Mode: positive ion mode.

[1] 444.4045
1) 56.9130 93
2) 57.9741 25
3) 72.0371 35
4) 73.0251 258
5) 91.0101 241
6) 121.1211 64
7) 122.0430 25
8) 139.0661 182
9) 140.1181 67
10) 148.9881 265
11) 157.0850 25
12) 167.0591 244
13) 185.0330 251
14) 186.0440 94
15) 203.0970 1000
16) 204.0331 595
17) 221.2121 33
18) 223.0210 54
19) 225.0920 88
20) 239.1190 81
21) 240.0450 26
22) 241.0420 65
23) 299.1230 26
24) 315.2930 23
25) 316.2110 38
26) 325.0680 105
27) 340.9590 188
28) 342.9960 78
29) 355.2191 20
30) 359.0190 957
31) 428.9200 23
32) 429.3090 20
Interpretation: Tentative composition C26H54NO4+. A better scan would help confirm this. Much of the strong signal is not assigned to this ion. Observed at 76 s.

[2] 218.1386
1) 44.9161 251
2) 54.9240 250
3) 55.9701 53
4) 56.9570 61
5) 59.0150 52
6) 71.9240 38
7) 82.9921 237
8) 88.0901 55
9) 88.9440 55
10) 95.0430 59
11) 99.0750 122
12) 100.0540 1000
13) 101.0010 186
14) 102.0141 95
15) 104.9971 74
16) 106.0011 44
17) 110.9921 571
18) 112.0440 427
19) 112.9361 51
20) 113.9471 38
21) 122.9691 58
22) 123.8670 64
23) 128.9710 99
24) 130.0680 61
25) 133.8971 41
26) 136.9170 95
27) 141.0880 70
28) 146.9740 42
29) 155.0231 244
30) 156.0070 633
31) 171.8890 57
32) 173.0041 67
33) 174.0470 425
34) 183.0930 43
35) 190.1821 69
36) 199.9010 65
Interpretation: Tentative composition C10H20NO4+. Much of the strong signal is not assigned to this ion. Observed at 78 s.

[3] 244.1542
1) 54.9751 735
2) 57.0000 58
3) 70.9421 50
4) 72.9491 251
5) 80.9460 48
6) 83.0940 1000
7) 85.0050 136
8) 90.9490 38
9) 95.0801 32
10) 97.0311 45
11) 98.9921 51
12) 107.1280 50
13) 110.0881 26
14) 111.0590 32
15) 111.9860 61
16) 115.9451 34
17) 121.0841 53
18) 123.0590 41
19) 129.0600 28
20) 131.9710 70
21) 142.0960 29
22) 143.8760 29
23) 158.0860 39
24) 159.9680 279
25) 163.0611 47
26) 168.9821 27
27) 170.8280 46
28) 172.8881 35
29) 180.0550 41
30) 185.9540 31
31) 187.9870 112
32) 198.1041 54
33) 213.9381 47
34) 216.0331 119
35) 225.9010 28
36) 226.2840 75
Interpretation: Tentative composition C12H22NO4+. Much of the strong signal is not assigned to this ion. Observed at 78 s.

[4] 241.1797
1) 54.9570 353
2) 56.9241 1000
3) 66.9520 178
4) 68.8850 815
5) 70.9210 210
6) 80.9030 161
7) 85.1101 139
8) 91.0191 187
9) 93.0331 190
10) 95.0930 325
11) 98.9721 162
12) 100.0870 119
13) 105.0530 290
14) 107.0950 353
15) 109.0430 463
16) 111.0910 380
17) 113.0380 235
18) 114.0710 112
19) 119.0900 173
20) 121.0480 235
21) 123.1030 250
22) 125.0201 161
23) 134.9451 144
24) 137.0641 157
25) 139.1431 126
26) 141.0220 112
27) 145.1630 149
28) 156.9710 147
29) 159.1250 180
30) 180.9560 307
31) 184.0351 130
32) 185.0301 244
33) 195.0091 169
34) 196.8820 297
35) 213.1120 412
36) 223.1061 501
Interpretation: Not annotated. Observed at 78 s.

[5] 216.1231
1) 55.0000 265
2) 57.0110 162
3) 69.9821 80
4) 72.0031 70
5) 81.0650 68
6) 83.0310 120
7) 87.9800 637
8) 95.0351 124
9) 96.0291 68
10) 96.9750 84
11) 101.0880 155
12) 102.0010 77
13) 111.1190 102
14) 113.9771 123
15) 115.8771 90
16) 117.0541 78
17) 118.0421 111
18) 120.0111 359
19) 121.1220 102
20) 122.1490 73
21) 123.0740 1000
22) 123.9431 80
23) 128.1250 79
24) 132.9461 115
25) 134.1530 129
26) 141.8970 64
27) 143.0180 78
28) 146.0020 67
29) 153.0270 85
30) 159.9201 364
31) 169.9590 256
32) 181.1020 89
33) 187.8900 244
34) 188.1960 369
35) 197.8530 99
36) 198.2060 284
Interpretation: Tentative composition C10H18NO4+. Much of the strong signal is not assigned to this ion. Observed at 78 s.

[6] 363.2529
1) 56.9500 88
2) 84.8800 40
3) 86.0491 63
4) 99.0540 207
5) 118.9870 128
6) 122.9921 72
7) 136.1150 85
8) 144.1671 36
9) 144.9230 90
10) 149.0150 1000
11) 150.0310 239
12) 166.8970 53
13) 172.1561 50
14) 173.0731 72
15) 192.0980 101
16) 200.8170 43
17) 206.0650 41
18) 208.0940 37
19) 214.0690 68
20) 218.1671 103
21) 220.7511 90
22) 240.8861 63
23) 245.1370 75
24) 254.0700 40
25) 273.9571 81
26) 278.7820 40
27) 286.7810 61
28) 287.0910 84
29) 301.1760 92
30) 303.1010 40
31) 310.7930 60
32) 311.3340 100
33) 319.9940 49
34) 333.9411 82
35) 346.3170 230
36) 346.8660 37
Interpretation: Tentative composition C22H35O4+. Much of the strong signal is not assigned to this ion. Observed at 78 s.

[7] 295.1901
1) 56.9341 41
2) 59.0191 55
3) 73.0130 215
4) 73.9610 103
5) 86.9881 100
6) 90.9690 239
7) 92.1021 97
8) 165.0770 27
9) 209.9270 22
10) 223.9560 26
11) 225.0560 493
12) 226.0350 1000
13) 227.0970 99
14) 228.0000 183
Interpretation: Reads as siloxane background ion. A better scan would help confirm this. Observed at 78 s.

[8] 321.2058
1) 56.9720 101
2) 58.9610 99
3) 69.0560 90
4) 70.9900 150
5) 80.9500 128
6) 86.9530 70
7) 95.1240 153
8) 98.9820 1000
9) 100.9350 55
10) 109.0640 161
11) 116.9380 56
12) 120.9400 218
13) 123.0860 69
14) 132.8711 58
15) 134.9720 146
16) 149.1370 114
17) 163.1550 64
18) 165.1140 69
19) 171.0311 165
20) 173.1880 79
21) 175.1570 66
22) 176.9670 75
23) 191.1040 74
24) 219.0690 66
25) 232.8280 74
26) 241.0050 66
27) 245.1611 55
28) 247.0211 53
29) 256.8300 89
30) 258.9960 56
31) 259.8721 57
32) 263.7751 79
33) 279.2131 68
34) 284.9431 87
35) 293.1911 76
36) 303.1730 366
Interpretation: No annotation. Observed at 79 s.

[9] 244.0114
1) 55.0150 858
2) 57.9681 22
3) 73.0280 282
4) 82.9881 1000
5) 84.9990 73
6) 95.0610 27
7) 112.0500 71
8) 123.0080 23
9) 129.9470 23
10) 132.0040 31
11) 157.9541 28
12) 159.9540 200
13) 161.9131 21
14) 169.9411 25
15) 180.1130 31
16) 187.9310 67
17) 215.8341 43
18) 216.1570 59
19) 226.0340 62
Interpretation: Unassigned. Observed at 79 s.

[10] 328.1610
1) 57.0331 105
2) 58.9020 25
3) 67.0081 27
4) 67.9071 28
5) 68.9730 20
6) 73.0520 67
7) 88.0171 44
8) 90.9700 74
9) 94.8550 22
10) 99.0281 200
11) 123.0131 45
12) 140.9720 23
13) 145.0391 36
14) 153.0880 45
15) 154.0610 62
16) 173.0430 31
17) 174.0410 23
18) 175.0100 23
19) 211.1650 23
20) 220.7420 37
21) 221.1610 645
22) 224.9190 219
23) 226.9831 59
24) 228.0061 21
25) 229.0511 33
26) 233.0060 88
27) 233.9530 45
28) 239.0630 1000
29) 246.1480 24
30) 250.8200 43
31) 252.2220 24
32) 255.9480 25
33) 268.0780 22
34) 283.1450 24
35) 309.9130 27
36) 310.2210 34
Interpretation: Not annotated. Observed at 79 s.

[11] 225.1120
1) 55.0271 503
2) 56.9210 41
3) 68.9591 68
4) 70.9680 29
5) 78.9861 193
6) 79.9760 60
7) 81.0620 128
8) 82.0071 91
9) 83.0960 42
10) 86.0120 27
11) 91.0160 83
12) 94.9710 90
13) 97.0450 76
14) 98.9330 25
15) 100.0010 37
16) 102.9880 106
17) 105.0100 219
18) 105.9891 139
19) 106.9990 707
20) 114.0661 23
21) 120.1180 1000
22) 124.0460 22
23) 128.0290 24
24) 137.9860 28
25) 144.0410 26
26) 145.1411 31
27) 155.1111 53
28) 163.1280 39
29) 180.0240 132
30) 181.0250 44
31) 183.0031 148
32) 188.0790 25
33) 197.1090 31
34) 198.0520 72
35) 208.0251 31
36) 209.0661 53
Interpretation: The ion is C12H17O4+. A better scan would help confirm this. Much of the strong signal is not assigned to this ion. Observed at 79 s.

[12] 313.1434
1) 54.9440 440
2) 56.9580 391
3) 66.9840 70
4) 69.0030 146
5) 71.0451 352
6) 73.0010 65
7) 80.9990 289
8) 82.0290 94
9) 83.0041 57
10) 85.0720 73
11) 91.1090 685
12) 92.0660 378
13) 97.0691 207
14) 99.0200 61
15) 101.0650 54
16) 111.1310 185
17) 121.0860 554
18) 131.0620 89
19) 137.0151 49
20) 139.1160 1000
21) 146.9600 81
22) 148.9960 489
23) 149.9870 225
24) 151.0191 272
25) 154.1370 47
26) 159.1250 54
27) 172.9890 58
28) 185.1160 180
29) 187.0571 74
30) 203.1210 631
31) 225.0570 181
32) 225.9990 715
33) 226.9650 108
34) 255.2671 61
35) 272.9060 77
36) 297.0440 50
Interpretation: Tentative composition C19H21O4+. Much of the strong signal is not assigned to this ion. Observed at 79 s.

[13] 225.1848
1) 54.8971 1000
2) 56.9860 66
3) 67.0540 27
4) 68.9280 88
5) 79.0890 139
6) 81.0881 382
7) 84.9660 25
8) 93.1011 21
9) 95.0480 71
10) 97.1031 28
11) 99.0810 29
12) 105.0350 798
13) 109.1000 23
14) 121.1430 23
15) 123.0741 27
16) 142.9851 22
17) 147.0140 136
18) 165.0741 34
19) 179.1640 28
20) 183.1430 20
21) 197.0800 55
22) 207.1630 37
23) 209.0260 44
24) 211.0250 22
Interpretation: The ion is C14H25O2+. A better scan would help confirm this. Observed at 79 s.

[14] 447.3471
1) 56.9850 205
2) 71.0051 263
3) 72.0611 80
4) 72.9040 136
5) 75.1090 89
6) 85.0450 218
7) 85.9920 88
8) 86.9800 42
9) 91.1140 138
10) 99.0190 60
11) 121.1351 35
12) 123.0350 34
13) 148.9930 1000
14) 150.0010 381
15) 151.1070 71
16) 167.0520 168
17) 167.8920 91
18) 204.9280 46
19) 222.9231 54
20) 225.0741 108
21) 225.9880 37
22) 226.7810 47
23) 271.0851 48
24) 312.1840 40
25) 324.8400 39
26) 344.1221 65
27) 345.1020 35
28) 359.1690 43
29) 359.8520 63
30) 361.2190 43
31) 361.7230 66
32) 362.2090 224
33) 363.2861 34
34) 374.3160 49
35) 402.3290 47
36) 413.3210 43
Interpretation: Tentative composition C28H47O4+. A better scan would help confirm this. Much of the strong signal is not assigned to this ion. Observed at 79 s.

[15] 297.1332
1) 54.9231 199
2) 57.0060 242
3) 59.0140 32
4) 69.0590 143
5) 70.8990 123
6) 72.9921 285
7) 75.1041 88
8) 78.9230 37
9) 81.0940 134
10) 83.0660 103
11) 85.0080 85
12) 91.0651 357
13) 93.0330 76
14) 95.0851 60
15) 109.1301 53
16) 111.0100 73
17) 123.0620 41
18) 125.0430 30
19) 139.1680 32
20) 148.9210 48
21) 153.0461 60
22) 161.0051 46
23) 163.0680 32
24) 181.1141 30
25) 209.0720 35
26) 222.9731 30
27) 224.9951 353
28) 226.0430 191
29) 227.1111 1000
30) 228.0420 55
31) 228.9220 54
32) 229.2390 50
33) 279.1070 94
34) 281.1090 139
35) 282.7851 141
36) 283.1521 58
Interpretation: No annotation. Observed at 79 s.

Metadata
Sample origin: Homo sapiens
Instrument: Orbitrap Eclipse
Study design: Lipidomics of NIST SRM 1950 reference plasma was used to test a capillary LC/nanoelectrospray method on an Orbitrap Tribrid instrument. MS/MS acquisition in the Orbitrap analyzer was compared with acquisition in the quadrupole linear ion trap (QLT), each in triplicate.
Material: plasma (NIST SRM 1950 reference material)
Method: MS/MS in quadrupole linear ion trap
Study: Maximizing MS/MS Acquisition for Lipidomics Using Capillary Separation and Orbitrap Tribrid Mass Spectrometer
Tags: lipidomics, nanoLC, tribrid instrument
Accession: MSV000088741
